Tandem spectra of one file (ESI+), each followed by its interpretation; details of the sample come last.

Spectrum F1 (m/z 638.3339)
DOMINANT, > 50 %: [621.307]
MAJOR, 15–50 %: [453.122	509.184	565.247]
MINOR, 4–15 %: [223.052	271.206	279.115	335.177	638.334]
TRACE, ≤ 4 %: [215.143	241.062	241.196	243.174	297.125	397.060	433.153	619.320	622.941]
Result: Tentative composition C33H54NO7P2+. RT = 4.8 min.
Assigned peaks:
  223.052 C11H12O3P+
  271.206 C19H27O+
  453.122 C21H27O7P2+ loss of C12H27N
  509.184 C25H35O7P2+ loss of C8H19N
  565.247 C29H43O7P2+ loss of C4H11N
  621.307 C33H51O7P2+ loss of NH3
  638.334 precursor
Ranked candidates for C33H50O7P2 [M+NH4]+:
  0.39 CC(C)(C)c1ccc(OP2OCC3(CO2)COP(=O)(Oc2ccc(C(C)(C)C)cc2C(C)(C)C)OC3)c(C(C)(C)C)c1
  0.61 none of these

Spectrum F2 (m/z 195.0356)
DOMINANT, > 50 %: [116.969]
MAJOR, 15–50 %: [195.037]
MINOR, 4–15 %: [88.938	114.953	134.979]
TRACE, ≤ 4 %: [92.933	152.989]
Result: Likely inorganic or metal-containing ion. RT = 8.1 min

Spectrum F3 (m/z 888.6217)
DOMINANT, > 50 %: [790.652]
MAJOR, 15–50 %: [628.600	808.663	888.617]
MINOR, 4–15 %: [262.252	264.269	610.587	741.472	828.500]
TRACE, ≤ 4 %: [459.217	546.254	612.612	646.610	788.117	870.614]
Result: Tentatively the lipid SHexCer 42:3;O2 (C48H89NO11S, [M+H]+). RT = 6.3 min.
Assigned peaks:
  262.252 C18H32N+
  264.269 C18H34N+
  790.652 C48H88NO7+ loss of H2O4S
  808.663 C48H90NO8+ loss of SO3
  888.617 precursor

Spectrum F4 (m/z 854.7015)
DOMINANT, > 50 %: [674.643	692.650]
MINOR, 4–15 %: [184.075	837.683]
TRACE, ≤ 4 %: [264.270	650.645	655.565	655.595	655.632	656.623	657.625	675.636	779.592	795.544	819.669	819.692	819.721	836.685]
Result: Likely formula C50H95NO9 ([M+H]+, ion C50H96NO9+). Likely class: Sphingolipids. This scan alone may not settle the call. RT = 8.1 min.
Assigned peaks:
  184.075 C12H10NO+
  674.643 C44H84NO3+ loss of C6H12O6
  692.650 C44H86NO4+ loss of C6H10O5
  837.683 C50H93O9+ loss of NH3

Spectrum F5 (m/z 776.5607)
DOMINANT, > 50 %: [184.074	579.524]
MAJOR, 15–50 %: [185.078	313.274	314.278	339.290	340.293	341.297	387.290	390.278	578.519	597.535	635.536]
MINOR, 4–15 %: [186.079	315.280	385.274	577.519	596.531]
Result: Tentative composition C45H79NO7P+. Likely class: Glycerophospholipids. RT = 7.2 min.
Assigned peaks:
  313.274 C19H37O3+
  339.290 C21H39O3+
  387.290 C25H39O3+
  577.519 C37H69O4+ loss of C8H10NO3P
  597.535 C37H74O3P+ loss of C8H5NO4

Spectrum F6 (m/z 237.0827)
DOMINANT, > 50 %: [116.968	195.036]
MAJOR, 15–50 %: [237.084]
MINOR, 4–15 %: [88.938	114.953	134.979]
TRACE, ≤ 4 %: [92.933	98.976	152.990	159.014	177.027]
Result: Probably not a sample metabolite as such: calcium adduct ion, CaC8H21O3S+. RT = 5.3 min

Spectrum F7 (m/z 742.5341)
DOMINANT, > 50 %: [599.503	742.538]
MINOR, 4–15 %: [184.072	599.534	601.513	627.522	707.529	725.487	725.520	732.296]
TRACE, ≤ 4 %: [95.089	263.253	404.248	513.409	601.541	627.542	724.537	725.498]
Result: Tentative composition C41H77NO8P+. Likely class: Glycerophospholipids. RT = 5.6 min.
Assigned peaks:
  599.503 C39H67O4+ loss of C2H10NO4P
  742.538 precursor

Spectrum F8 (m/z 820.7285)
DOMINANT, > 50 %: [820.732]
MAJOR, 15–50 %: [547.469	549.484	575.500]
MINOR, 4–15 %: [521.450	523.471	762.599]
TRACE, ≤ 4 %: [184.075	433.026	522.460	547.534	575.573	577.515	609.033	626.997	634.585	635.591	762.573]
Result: Likely formula C51H94O6 ([M+NH4]+, ion C51H98NO6+). This scan alone may not settle the call. RT = 11.2 min.
Assigned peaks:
  184.075 C12H10NO+
  523.471 C33H63O4+
  547.469 C35H63O4+
  549.484 C35H65O4+
  575.500 C37H67O4+
  577.515 C37H69O4+
  820.732 precursor

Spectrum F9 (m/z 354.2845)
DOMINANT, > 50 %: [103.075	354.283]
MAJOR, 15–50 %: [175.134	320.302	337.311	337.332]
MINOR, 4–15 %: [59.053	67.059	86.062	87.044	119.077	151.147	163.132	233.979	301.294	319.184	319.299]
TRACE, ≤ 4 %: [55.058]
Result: Tentative composition C17H40NO6+. This scan alone may not settle the call. RT = 4.3 min

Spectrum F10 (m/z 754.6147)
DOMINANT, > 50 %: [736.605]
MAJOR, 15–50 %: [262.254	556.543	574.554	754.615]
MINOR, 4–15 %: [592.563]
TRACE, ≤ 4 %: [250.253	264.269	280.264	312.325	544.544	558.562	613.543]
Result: Tentatively the lipid HexCer 38:2;O2 (C44H83NO8, [M+H]+). RT = 7.0 min.
Assigned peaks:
  262.254 C18H32N+
  556.543 C38H70NO+ loss of C6H14O7
  574.554 C38H72NO2+ loss of C6H12O6
  592.563 C38H74NO3+ loss of C6H10O5
  736.605 C44H82NO7+ loss of H2O
  754.615 precursor

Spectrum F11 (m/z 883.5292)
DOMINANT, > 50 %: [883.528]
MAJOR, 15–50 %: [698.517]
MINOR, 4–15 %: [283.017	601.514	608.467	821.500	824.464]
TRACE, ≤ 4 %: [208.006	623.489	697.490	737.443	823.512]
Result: Ion formula C45H81NaO13P+; adduct and structure open. Another ion of the same compound would help confirm this. RT = 5.4 min

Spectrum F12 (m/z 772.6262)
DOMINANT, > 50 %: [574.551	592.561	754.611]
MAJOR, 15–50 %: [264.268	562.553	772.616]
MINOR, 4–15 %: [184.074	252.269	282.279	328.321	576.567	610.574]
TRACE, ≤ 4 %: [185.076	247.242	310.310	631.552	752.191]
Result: Ion formula C44H86NO9+; adduct and structure open. Likely class: Fatty Acyls. RT = 7.3 min.
Assigned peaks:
  252.269 C17H34N+
  264.268 C18H34N+
  282.279 C18H36NO+
  328.321 C20H42NO2+
  562.553 C37H72NO2+
  574.551 C38H72NO2+ loss of C6H14O7
  576.567 C38H74NO2+ loss of C6H12O7
  610.574 C38H76NO4+ loss of C6H10O5

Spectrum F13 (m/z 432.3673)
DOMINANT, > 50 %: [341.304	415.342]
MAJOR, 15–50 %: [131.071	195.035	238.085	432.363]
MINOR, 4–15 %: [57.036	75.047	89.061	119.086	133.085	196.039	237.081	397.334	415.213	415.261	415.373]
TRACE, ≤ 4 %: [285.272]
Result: Tentative composition C24H50NO5+. RT = 4.3 min.
Assigned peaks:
  119.086 C9H11+
  131.071 C6H11O3+
  341.304 C21H41O3+ loss of C3H9NO2
  397.334 C24H45O4+ loss of H2O + NH3
  415.342 C24H47O5+ loss of NH3

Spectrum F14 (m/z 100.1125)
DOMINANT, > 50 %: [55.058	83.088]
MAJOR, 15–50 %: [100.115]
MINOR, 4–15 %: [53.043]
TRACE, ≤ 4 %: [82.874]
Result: Ion formula C6H14N+; adduct and structure open. RT = 5.3 min

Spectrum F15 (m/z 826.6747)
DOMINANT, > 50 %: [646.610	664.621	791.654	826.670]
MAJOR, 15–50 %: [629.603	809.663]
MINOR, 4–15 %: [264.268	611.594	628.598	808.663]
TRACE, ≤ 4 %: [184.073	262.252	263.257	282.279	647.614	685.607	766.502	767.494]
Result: Tentatively the lipid HexCer 42:2;O3 (C48H91NO9, [M+H]+). RT = 7.7 min.
Assigned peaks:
  264.268 C18H34N+
  611.594 C39H79O4+
  646.610 C42H80NO3+ loss of C6H12O6
  664.621 C42H82NO4+ loss of C6H10O5
  808.663 C48H90NO8+ loss of H2O
  826.670 precursor

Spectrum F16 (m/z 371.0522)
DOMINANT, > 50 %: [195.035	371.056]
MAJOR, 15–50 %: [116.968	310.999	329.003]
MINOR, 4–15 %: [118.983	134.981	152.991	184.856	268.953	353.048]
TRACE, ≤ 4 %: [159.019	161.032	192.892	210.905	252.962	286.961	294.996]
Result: Likely metal adduct ion. RT = 10.0 min

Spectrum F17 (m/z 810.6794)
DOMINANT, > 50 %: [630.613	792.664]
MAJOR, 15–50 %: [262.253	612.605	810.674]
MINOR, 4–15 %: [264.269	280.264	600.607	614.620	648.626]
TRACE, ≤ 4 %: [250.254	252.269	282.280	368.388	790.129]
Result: Ion formula C48H92NO8+; adduct and structure open. Likely class: Sphingolipids. RT = 8.1 min.
Assigned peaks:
  262.253 C18H32N+
  264.269 C18H34N+
  280.264 C18H34NO+
  600.607 C41H78NO+
  614.620 C42H80NO+ loss of C6H12O7
  648.626 C42H82NO3+ loss of C6H10O5
  810.674 precursor

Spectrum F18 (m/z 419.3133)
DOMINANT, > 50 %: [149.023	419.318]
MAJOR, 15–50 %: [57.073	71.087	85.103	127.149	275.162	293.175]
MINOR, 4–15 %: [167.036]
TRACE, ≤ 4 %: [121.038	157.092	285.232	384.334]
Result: Likely Diisononyl phthalate, CC(C)CCCCCCOC(=O)c1ccccc1C(=O)OCCCCCCC(C)C or a close isomer (C26H42O4, [M+H]+). Likely class: Benzene and substituted derivatives. RT = 4.8 min.
Assigned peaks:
  127.149 C9H19+
  149.023 C8H5O3+
  275.162 C17H23O3+ loss of C9H20O
  293.175 C17H25O4+ loss of C9H18
  419.318 precursor
Ranked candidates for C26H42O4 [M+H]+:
  0.76 Diisononyl phthalate, CC(C)CCCCCCOC(=O)c1ccccc1C(=O)OCCCCCCC(C)C
  0.08 Bis(3,5,5-trimethylhexyl) phthalate, CC(CCOC(=O)c1ccccc1C(=O)OCCC(C)CC(C)(C)C)CC(C)(C)C
  0.16 none of these

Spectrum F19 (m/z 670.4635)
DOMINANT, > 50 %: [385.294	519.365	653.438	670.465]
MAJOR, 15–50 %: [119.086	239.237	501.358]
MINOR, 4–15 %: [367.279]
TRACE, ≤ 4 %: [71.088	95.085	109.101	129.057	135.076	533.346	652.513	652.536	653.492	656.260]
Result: Tentative composition C40H64NO7+. RT = 5.2 min.
Assigned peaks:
  119.086 C9H11+
  239.237 C16H31O+
  385.294 C22H41O5+
  501.358 C31H49O5+ loss of C9H15NO2
  519.365 C31H51O6+ loss of C9H13NO
  653.438 C40H61O7+ loss of NH3
  670.465 precursor

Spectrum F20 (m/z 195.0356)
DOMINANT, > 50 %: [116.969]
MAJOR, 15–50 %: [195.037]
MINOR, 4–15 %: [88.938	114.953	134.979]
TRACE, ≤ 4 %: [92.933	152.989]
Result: Likely inorganic or metal-containing ion. RT = 5.6 min

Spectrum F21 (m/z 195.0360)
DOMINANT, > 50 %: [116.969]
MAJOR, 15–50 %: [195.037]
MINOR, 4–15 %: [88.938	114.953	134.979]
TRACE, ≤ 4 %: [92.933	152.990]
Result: Likely inorganic or metal-containing ion. RT = 8.7 min

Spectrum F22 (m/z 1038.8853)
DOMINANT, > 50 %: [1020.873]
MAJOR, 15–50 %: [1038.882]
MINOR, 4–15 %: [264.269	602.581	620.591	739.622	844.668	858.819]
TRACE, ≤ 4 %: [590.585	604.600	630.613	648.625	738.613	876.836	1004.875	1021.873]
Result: Likely formula C62H119NO10 ([M+H]+, ion C62H120NO10+). Likely class: Sphingolipids. RT = 9.9 min.
Assigned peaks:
  264.269 C18H34N+
  1020.873 C62H118NO9+ loss of H2O
  1038.882 precursor
Ranked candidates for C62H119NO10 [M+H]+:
  0.30 CCCCCCCCCCCCCC=CC(O)C(COC1OC(CO)C(O)C(O)C1OC(=O)CCCCCCCCCCCCCCC)NC(=O)C(O)CCCCCCCCCCCCCCCCCCCC
  0.06 CCCCCCCCCCCC=CC(O)C(COC1OC(CO)C(O)C(O)C1OC(=O)CCCCCCCCCCCCCCC)NC(=O)C(O)CCCCCCCCCCCCCCCCCCCCCC
  0.64 none of these

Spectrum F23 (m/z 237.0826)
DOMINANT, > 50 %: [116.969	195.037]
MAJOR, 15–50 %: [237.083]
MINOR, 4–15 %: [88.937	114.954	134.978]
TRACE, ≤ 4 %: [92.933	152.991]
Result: Probably not a sample metabolite as such: calcium adduct ion, CaC8H21O3S+. RT = 9.8 min

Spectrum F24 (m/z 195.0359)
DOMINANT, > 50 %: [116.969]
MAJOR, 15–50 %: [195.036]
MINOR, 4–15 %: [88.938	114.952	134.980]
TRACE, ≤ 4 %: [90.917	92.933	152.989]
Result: Likely inorganic or metal-containing ion. RT = 5.1 min

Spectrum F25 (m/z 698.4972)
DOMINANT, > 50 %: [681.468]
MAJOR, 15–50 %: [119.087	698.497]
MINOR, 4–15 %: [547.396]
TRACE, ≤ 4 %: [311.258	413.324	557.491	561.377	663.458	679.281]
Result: Tentative composition C42H68NO7+. RT = 6.2 min.
Assigned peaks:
  547.396 C33H55O6+ loss of C9H13NO
  681.468 C42H65O7+ loss of NH3
  698.497 precursor
Ranked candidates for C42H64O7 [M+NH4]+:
  0.14 CCCCCCCCCCCCCCCCCC(=O)OCC(O)C1OC(c2ccc(C)c(C)c2)OC2COC(c3ccc(C)c(C)c3)OC21
  0.86 none of these

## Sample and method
Organism: Mus musculus
Sample: genotype: wild type; strain: BKS (C57BLKS/J); treatment: control diet; method: QTOF positive mode; time: 36 weeks of age; material: sciatic nerve
Dataset: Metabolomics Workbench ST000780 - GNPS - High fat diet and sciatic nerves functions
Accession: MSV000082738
